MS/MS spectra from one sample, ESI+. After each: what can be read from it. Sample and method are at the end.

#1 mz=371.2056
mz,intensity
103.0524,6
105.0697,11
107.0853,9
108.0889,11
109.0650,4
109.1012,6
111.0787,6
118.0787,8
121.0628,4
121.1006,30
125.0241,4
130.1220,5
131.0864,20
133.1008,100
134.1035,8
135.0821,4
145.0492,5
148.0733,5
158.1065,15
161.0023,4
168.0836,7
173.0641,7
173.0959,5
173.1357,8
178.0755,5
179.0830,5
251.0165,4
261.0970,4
Best ion formula, uncertain: C19H31O7+. Confidence 0.90. Eluted at 244 s.
Peaks: 261.0970 C11H17O7+ | 173.0959 C12H13O+ | 145.0492 C6H9O4+ | 131.0864 C10H11+ | 125.0241 C6H5O3+ | 111.0787 C7H11O+ | 109.1012 C8H13+ | 107.0853 C8H11+ | 105.0697 C8H9+

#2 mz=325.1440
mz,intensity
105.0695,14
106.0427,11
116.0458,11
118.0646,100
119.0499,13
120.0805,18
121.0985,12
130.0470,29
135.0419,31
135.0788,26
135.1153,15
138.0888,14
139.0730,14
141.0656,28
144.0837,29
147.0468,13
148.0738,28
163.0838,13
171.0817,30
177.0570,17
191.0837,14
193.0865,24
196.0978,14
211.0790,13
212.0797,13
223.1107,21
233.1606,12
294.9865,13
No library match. No confident formula. By mass alone: 120.0805 C8H10N+, 118.0646 C8H8N+, 105.0695 C8H9+. Possible markers: 120.0805 (phenylalanine immonium). Eluted at 246 s.

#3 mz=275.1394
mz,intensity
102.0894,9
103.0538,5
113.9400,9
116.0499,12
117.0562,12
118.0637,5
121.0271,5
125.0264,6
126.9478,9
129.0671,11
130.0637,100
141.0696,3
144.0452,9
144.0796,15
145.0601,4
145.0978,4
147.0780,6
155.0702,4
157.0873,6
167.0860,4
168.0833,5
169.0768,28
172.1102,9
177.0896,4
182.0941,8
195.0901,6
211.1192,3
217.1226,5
Likely formula C15H18N2O3 ([M+H]+, ion C15H19N2O3+). Confidence 0.81. Eluted at 247 s.
Peaks: 217.1226 C14H17O2+ (CH2N2O lost) | 195.0901 C13H11N2+ (C2H8O3 lost) | 177.0896 C11H13O2+ (C4H6N2O lost) | 172.1102 C12H14N+ | 169.0768 C11H9N2+ | 167.0860 C13H11+ | 155.0702 C8H11O3+ | 145.0601 C5H9N2O3+ | 144.0796 C10H10N+ | 144.0452 C9H6NO+ | 130.0637 C9H8N+ | 121.0271 C7H5O2+ | 118.0637 C8H8N+ | 116.0499 C8H6N+ | 103.0538 C8H7+

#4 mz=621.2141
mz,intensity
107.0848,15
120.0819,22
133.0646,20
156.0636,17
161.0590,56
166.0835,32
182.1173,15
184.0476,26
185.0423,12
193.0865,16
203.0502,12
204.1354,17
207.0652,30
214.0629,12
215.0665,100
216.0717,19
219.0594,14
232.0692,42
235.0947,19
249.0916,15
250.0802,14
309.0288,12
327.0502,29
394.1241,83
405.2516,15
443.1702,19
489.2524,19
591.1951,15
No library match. Tentative formulas, best first: C25H37N2O16+ (91% of fragment height). Eluted at 249 s.

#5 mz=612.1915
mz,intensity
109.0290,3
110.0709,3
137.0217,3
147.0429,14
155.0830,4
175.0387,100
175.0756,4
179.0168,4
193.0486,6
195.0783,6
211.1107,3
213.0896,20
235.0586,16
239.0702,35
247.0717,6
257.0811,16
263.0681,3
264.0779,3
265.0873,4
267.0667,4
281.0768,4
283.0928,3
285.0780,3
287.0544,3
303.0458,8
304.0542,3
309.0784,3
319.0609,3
Best ion formula, uncertain: C27H34NO15+. Confidence 0.85. Eluted at 250 s.
Peaks: 257.0811 C15H13O4+ | 239.0702 C15H11O3+ | 235.0586 C12H11O5+ | 213.0896 C14H13O2+ | 195.0783 C14H11O+ | 193.0486 C10H9O4+ | 179.0168 C5H7O7+ | 175.0756 C11H11O2+ | 175.0387 C10H7O3+ | 147.0429 C9H7O2+

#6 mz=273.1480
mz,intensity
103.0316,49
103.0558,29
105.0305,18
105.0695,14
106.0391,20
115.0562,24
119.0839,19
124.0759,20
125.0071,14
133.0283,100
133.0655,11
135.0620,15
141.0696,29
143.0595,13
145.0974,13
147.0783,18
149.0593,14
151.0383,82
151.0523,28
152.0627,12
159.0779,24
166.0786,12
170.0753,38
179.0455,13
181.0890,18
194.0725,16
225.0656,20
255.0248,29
Best ion formula, uncertain: C17H21O3+. Much of the strong signal is not assigned to this ion. Eluted at 253 s.

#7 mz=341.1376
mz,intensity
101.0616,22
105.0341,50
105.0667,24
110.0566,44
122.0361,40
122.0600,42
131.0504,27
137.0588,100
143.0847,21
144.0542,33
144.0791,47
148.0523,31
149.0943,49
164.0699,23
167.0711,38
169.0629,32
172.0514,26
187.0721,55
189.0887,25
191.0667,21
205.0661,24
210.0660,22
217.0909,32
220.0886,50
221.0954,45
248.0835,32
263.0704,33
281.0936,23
Likely formula C20H20O5 ([M+H]+, ion C20H21O5+). Confidence 0.71. Eluted at 254 s.
Peaks: 263.0704 C17H11O3+ (C3H10O2 lost) | 221.0954 C16H13O+ | 189.0887 C12H13O2+ | 169.0629 C12H9O+ | 167.0711 C9H11O3+ | 149.0943 C10H13O+ | 143.0847 C11H11+ | 137.0588 C8H9O2+ | 105.0341 C7H5O+

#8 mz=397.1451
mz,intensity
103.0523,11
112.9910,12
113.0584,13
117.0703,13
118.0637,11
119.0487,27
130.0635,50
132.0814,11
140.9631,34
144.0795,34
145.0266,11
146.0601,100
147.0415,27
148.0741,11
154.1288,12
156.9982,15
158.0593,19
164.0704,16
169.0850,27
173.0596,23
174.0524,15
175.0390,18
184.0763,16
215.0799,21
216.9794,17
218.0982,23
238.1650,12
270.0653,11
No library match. No confident formula. By mass alone: 132.0814 C9H10N+, 117.0703 C9H9+. Eluted at 254 s.

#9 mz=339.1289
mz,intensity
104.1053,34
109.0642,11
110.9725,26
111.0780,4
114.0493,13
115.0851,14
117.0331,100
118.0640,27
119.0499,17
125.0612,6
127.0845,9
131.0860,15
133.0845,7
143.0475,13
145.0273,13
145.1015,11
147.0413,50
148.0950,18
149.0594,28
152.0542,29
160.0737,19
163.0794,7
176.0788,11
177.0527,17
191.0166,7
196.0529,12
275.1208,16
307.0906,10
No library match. Tentative formulas, best first: C14H19N4O6+ (91% of fragment height). By mass alone: 148.0950 C6H14NO3+, 145.1015 C11H13+, 131.0860 C10H11+, 115.0851 C5H11N2O+, 104.1053 C5H14NO+. Possible markers: 104.1053 (choline). Eluted at 255 s.

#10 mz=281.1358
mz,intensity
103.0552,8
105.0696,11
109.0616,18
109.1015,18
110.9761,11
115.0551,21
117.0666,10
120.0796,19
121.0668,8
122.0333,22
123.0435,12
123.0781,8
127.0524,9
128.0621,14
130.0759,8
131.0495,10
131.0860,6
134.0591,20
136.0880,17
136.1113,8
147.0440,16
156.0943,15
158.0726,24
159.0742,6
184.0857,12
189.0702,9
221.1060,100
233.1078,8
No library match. No confident formula. By mass alone: 131.0860 C10H11+, 109.1015 C8H13+, 105.0696 C8H9+. Eluted at 257 s.

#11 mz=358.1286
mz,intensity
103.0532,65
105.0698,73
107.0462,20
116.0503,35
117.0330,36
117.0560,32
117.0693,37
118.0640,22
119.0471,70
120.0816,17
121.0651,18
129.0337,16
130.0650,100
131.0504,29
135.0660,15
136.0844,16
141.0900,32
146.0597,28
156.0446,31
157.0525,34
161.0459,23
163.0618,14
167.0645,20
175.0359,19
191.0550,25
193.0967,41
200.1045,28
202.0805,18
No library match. Tentative formulas, best first: C11H24N3O8S+ (100% of fragment height). By mass alone: 130.0650 C9H8N+, 117.0693 C9H9+, 105.0698 C8H9+. Possible markers: 130.0650 (indole methylene). Eluted at 257 s.

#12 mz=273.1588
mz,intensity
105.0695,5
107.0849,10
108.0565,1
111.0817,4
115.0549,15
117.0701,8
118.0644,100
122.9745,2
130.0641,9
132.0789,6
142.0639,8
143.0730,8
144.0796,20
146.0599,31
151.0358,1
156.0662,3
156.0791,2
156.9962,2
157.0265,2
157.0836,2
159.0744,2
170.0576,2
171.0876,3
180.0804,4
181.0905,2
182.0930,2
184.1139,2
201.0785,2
Likely formula C16H20N2O2 ([M+H]+, ion C16H21N2O2+). Confidence 0.83. Eluted at 259 s.
Peaks: 180.0804 C13H10N+ (C3H11NO2 lost) | 146.0599 C9H8NO+ | 144.0796 C10H10N+ | 142.0639 C10H8N+ | 132.0789 C9H10N+ | 130.0641 C9H8N+ | 118.0644 C8H8N+ | 117.0701 C9H9+ | 115.0549 C9H7+ | 107.0849 C8H11+ | 105.0695 C8H9+

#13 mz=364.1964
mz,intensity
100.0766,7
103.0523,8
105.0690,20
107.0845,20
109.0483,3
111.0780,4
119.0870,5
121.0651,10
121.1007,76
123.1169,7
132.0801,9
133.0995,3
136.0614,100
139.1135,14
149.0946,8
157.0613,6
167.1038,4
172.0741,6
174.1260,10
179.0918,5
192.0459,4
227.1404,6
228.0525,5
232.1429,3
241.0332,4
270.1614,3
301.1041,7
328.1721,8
Best ion formula, uncertain: C16H30NO8+. Confidence 0.88. Eluted at 260 s.
Peaks: 328.1721 C16H26NO6+ (2 H2O lost) | 179.0918 C7H15O5+ | 174.1260 C12H16N+ | 172.0741 C11H10NO+ | 149.0946 C10H13O+ | 123.1169 C9H15+ | 121.0651 C8H9O+ | 107.0845 C8H11+ | 105.0690 C8H9+

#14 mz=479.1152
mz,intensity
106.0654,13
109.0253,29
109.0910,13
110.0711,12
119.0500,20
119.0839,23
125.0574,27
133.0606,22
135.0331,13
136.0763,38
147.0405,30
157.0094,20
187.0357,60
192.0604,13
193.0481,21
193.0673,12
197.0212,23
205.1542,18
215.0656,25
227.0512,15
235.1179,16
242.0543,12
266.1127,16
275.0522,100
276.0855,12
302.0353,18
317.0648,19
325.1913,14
Best ion formula, uncertain: C20H24NaO12+. Confidence 0.70. Eluted at 262 s.
Peaks: 235.1179 C10H19O6+ | 227.0512 C8H12NaO6+ | 215.0656 C11H12NaO3+ | 187.0357 C9H8NaO3+ | 157.0094 C4H6NaO5+ | 147.0405 C7H8NaO2+ | 133.0606 C7H10NaO+ | 125.0574 C5H10NaO2+ | 119.0500 C8H7O+ | 109.0253 C4H6NaO2+

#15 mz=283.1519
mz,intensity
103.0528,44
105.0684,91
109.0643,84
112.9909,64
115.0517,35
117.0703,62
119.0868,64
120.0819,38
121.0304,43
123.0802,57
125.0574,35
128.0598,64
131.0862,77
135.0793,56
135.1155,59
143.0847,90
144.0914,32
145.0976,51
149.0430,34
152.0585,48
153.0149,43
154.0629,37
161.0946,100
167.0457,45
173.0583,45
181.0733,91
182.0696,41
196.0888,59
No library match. No confident formula. By mass alone: 131.0862 C10H11+, 117.0703 C9H9+. Eluted at 263 s.

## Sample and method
Organism: Oldenlandia diffusa
Instrument: 6545 Q-TOF LC/MS
Preparation in this study: 50% ethanol extract; LC-Q-TOF (Agilent 6545), positive ion mode, data-dependent acquisition.
Extract: 50% ethanol
Material: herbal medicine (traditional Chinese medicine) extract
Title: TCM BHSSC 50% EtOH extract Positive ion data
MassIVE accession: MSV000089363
